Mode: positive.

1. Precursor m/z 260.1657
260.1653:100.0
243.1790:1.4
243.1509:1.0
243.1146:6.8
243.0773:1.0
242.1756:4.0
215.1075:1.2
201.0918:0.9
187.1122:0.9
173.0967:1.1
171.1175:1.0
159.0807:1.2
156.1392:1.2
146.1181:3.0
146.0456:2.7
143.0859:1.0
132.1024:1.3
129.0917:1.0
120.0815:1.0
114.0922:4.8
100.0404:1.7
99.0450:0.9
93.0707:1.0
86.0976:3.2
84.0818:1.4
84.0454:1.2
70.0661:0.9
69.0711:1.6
Ion formula probably C16H22NO2+. Retention time: 3.7 min.
Fragment ions: 69.0711 C5H9+; 70.0661 C4H8N+; 84.0454 C4H6NO+; 84.0818 C5H10N+; 86.0976 C5H12N+; 93.0707 C7H9+; 99.0450 C5H7O2+; 100.0404 C4H6NO2+; 114.0922 C6H12NO+; 120.0815 C8H10N+; 129.0917 C7H13O2+; 132.1024 C6H14NO2+; 143.0859 C11H11+; 146.1181 C7H16NO2+; 156.1392 C9H18NO+; 159.0807 C11H11O+; 171.1175 C13H15+ (loss of C3H7NO2); 173.0967 C12H13O+ (loss of C4H9NO); 187.1122 C13H15O+ (loss of C3H7NO); 201.0918 C13H13O2+ (loss of C3H9N); 215.1075 C14H15O2+ (loss of C2H7N); 260.1653 C16H22NO2+ precursor

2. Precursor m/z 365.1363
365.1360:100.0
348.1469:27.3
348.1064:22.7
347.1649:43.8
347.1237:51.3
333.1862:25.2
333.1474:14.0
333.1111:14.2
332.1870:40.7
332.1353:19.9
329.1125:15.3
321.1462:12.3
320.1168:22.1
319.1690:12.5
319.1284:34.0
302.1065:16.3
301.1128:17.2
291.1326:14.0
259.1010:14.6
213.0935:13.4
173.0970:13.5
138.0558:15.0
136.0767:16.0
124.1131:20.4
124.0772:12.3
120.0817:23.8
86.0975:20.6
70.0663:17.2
Ion formula probably C17H21N2O7+. Another ion of the same compound would help confirm this. Retention time: 3.7 min.

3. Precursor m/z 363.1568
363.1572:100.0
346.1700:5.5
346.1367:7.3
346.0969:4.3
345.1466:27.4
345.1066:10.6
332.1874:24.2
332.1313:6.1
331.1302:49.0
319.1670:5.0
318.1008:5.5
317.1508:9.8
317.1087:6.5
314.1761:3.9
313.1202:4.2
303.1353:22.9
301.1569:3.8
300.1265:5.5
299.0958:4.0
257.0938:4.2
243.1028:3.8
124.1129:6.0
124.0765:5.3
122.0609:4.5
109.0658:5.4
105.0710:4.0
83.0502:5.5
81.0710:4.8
Ion formula probably C18H23N2O6+. A better scan would help confirm this. Retention time: 3.6 min.
Fragment ions: 81.0710 C6H9+; 83.0502 C5H7O+; 105.0710 C8H9+; 109.0658 C7H9O+; 122.0609 C7H8NO+; 124.0765 C7H10NO+; 124.1129 C8H14N+; 243.1028 C15H15O3+; 257.0938 C14H13N2O3+; 300.1265 C17H18NO4+ (loss of CH5NO2); 301.1569 C17H21N2O3+ (loss of CH2O3); 303.1353 C16H19N2O4+ (loss of C2H4O2); 313.1202 C17H17N2O4+ (loss of CH6O2); 317.1508 C17H21N2O4+ (loss of CH2O2); 318.1008 C16H16NO6+ (loss of C2H7N); 319.1670 C17H23N2O4+ (loss of CO2); 331.1302 C17H19N2O5+ (loss of CH4O); 345.1466 C18H21N2O5+ (loss of H2O); 363.1572 C18H23N2O6+ precursor

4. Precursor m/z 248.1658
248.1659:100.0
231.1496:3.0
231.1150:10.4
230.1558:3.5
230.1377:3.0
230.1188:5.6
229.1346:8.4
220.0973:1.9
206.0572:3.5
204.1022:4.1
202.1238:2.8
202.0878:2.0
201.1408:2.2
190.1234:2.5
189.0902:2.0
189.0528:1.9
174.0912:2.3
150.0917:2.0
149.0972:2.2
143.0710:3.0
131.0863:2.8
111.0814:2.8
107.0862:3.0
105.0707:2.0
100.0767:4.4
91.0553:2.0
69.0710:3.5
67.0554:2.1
Ion formula probably C15H22NO2+. Retention time: 3.8 min.

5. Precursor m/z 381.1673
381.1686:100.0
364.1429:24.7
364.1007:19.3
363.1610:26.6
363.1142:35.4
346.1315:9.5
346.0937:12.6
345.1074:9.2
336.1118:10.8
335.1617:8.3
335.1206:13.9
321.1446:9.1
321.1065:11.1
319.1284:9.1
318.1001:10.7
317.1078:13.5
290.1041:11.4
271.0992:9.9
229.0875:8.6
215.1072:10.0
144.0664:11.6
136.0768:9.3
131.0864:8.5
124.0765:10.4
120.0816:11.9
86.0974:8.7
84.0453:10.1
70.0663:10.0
Mass differences fit H2O + NH3 to 346.1315, CH2O2 to 335.1617, C3H9NO2 to 290.1041. Low-mass fragments fit 144.0664 C6H10NO3+, 136.0768 C8H10NO+, 131.0864 C10H11+, 124.0765 C7H10NO+, 120.0816 C8H10N+, 86.0974 C5H12N+, 84.0453 C4H6NO+, 70.0663 C4H8N+. Possible markers: 136.0768 (tyrosine immonium), 120.0816 (phenylalanine immonium), 86.0974 (leucine or isoleucine immonium). Retention time: 3.6 min.

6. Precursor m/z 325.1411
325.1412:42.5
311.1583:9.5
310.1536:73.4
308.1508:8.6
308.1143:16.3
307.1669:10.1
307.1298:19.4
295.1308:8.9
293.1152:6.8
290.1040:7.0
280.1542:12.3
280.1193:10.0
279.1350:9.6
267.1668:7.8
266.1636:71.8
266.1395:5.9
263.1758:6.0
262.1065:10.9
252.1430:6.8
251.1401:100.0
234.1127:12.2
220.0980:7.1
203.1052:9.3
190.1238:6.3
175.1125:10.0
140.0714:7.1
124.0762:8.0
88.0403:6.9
Ion formula probably C15H21N2O6+. Retention time: 3.7 min.

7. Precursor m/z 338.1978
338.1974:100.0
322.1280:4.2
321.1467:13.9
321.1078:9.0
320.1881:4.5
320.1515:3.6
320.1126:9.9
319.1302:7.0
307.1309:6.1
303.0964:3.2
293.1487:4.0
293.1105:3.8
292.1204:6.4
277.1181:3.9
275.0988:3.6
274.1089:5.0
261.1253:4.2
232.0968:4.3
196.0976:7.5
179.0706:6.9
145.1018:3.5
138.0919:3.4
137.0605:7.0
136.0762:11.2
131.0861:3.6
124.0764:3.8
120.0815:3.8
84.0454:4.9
Composition C18H28NO5+; not identified further. A better scan would help confirm this. Retention time: 3.6 min.

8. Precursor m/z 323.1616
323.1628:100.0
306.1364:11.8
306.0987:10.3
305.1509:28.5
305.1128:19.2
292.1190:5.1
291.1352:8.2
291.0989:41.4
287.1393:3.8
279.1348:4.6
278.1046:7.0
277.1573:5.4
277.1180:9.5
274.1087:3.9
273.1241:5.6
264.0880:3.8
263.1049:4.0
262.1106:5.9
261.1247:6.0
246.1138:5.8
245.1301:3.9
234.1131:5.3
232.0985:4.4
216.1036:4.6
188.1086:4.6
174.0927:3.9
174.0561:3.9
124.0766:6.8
Ion formula probably C16H23N2O5+. A better scan would help confirm this. Retention time: 3.6 min.
Fragment ions: 124.0766 C7H10NO+; 174.0561 C10H8NO2+; 174.0927 C11H12NO+; 188.1086 C12H14NO+; 216.1036 C13H14NO2+; 232.0985 C13H14NO3+ (loss of C3H9NO2); 234.1131 C13H16NO3+ (loss of C3H7NO2); 245.1301 C14H17N2O2+ (loss of C2H6O3); 246.1138 C14H16NO3+ (loss of C2H7NO2); 261.1247 C14H17N2O3+ (loss of C2H6O2); 263.1049 C13H15N2O4+ (loss of C3H8O); 264.0880 C13H14NO5+ (loss of C3H9N); 273.1241 C15H17N2O3+ (loss of CH6O2); 274.1087 C15H16NO4+ (loss of CH7NO); 277.1573 C15H21N2O3+ (loss of CH2O2); 278.1046 C14H16NO5+ (loss of C2H7N); 279.1348 C14H19N2O4+ (loss of C2H4O); 287.1393 C16H19N2O3+ (loss of 2 H2O); 291.1352 C15H19N2O4+ (loss of CH4O); 292.1190 C15H18NO5+ (loss of CH5N); 305.1509 C16H21N2O4+ (loss of H2O); 306.1364 C16H20NO5+ (loss of NH3); 323.1628 C16H23N2O5+ precursor

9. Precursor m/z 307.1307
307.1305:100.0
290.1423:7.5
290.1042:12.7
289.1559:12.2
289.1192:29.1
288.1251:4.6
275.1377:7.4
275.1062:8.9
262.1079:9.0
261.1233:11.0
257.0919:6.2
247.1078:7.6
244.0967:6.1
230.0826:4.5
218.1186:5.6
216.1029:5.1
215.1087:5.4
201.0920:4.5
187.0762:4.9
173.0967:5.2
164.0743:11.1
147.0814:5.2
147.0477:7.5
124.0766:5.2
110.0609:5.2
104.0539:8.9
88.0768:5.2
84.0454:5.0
Composition C15H19N2O5+; not identified further. A better scan would help confirm this. Retention time: 3.7 min.
Fragment ions: 84.0454 C4H6NO+; 88.0768 C4H10NO+; 110.0609 C6H8NO+; 124.0766 C7H10NO+; 147.0814 C10H11O+; 173.0967 C12H13O+; 187.0762 C12H11O2+; 201.0920 C13H13O2+; 215.1087 C14H15O2+ (loss of CH4N2O3); 216.1029 C13H14NO2+ (loss of C2H5NO3); 218.1186 C13H16NO2+ (loss of C2H3NO3); 230.0826 C13H12NO3+ (loss of C2H7NO2); 262.1079 C14H16NO4+ (loss of CH3NO); 289.1192 C15H17N2O4+ (loss of H2O); 290.1042 C15H16NO5+ (loss of NH3); 307.1305 C15H19N2O5+ precursor

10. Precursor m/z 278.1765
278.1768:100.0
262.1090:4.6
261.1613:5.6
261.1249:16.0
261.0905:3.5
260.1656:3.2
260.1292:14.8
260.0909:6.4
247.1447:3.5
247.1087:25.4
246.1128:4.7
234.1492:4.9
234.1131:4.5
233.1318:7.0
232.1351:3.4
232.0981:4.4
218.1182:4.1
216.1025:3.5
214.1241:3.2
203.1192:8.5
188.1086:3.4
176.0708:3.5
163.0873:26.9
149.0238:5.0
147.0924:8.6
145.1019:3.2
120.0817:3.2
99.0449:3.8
Ion formula probably C16H24NO3+. Retention time: 3.7 min.

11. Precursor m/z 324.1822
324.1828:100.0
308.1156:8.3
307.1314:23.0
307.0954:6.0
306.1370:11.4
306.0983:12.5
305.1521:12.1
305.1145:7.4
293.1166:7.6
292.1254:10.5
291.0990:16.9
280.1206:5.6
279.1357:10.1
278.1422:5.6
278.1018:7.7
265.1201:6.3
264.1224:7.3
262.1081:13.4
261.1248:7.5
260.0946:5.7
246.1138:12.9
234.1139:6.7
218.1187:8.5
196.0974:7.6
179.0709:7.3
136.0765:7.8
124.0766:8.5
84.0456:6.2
Ion formula probably C17H26NO5+. Another ion of the same compound would help confirm this. Retention time: 3.6 min.

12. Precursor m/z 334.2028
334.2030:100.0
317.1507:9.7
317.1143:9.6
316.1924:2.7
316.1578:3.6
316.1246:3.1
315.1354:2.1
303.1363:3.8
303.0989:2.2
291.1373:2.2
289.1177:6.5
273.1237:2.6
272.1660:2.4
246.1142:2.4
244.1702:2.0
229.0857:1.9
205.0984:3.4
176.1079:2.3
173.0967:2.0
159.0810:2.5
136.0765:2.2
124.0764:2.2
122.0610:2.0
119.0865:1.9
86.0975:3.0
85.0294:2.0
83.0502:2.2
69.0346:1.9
Ion formula probably C19H28NO4+. Retention time: 3.6 min.

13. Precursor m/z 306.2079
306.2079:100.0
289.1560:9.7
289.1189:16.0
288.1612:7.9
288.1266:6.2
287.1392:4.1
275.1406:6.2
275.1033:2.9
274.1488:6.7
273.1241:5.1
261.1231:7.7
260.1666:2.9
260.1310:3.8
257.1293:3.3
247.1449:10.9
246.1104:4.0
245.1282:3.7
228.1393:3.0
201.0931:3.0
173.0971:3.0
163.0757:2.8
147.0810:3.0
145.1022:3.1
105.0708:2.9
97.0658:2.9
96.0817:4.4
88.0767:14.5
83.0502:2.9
Mass differences fit C2H6O to 260.1666. Low-mass fragments fit 145.1022 C11H13+, 105.0708 C8H9+, 97.0658 C6H9O+, 96.0817 C6H10N+, 88.0767 C4H10NO+, 83.0502 C5H7O+. Retention time: 3.8 min.

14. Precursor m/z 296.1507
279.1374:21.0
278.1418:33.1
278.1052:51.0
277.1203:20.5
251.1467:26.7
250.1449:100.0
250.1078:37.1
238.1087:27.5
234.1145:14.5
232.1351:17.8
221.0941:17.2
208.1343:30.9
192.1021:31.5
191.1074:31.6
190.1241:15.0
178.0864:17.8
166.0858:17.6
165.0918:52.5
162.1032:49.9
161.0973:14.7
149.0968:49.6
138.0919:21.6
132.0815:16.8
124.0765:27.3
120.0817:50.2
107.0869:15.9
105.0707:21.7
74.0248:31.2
Mass differences fit CH2O2 to 250.1449, CH2O2 + H2O to 232.1351. Low-mass fragments fit 162.1032 C9H12N3+, 132.0815 C9H10N+, 124.0765 C7H10NO+, 120.0817 C8H10N+, 107.0869 C8H11+, 105.0707 C8H9+, 74.0248 C2H4NO2+. Possible markers: 120.0817 (phenylalanine immonium). Retention time: 3.8 min.

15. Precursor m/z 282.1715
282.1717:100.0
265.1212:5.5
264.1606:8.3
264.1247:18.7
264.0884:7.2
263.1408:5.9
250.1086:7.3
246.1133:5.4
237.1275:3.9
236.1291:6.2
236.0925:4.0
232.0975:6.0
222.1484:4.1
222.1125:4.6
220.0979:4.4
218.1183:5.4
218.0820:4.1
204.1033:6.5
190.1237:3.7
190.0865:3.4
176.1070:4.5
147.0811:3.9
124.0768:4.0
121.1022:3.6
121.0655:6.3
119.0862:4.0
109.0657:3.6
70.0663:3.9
Likely formula C15H23NO4 ([M+H]+, ion C15H24NO4+). Retention time: 3.7 min.
Fragment ions: 70.0663 C4H8N+; 109.0657 C7H9O+; 119.0862 C9H11+; 121.0655 C8H9O+; 124.0768 C7H10NO+; 147.0811 C10H11O+; 190.1237 C12H16NO+ (loss of C3H8O3); 204.1033 C12H14NO2+ (loss of C3H10O2); 218.1183 C13H16NO2+ (loss of C2H8O2); 220.0979 C12H14NO3+ (loss of C3H10O); 236.1291 C13H18NO3+ (loss of C2H6O); 264.1606 C15H22NO3+ (loss of H2O); 282.1717 C15H24NO4+ precursor

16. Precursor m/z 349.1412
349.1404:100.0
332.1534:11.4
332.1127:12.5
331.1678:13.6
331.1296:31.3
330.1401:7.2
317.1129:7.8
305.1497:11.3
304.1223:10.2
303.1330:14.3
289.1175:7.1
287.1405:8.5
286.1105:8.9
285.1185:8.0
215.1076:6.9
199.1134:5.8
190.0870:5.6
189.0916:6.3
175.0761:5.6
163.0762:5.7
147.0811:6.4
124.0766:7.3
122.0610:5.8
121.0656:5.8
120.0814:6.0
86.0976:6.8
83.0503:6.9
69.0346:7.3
Ion formula probably C17H21N2O6+. A better scan would help confirm this. Retention time: 3.7 min.
Fragment ions: 69.0346 C4H5O+; 83.0503 C5H7O+; 86.0976 C5H12N+; 120.0814 C8H10N+; 121.0656 C8H9O+; 122.0610 C7H8NO+; 124.0766 C7H10NO+; 147.0811 C10H11O+; 163.0762 C10H11O2+; 175.0761 C11H11O2+; 189.0916 C12H13O2+; 190.0870 C11H12NO2+; 199.1134 C14H15O+; 215.1076 C14H15O2+; 286.1105 C16H16NO4+ (loss of CH5NO2); 287.1405 C16H19N2O3+ (loss of CH2O3); 331.1296 C17H19N2O5+ (loss of H2O); 349.1404 C17H21N2O6+ precursor

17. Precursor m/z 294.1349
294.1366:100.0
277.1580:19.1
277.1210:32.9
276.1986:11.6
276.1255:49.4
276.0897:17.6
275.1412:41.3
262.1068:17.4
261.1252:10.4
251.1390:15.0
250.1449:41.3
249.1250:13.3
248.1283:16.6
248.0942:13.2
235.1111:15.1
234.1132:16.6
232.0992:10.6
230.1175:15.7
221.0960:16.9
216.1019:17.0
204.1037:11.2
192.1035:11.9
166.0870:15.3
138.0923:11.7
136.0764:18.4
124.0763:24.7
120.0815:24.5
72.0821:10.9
Likely formula C15H19NO5 ([M+H]+, ion C15H20NO5+). Retention time: 3.8 min.
Fragment ions: 72.0821 C4H10N+; 120.0815 C8H10N+; 124.0763 C7H10NO+; 136.0764 C8H10NO+; 138.0923 C8H12NO+; 166.0870 C9H12NO2+; 192.1035 C11H14NO2+; 204.1037 C12H14NO2+ (loss of C3H6O3); 232.0992 C13H14NO3+ (loss of C2H6O2); 234.1132 C13H16NO3+ (loss of C2H4O2); 248.0942 C13H14NO4+ (loss of C2H6O); 248.1283 C14H18NO3+ (loss of CH2O2); 250.1449 C14H20NO3+ (loss of CO2); 276.1255 C15H18NO4+ (loss of H2O); 294.1366 C15H20NO5+ precursor

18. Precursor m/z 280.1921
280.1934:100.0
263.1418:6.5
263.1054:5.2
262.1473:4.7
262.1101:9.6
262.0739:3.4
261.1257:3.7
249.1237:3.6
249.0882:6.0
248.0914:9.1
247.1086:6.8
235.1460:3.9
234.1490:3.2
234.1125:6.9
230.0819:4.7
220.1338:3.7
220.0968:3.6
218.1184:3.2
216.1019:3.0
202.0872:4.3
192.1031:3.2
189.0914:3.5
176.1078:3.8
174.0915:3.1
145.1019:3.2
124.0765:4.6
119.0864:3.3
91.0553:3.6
Ion formula probably C16H26NO3+. A better scan would help confirm this. Retention time: 3.8 min.

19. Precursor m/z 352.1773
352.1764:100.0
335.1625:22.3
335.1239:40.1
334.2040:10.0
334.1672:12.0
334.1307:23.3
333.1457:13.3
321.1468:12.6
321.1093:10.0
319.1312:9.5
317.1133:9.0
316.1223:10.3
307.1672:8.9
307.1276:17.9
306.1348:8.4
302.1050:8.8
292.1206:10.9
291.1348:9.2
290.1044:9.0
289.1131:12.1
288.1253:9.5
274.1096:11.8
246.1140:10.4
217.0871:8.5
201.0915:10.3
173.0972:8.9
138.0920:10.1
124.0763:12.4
Ion formula probably C18H26NO6+. This spectrum alone may not be enough to confirm it. Retention time: 3.7 min.

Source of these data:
Listed for the study as a whole: Synechococcus, environmental samples
MS platform: Q Exactive
Method: Pos mode, MS2
Dataset: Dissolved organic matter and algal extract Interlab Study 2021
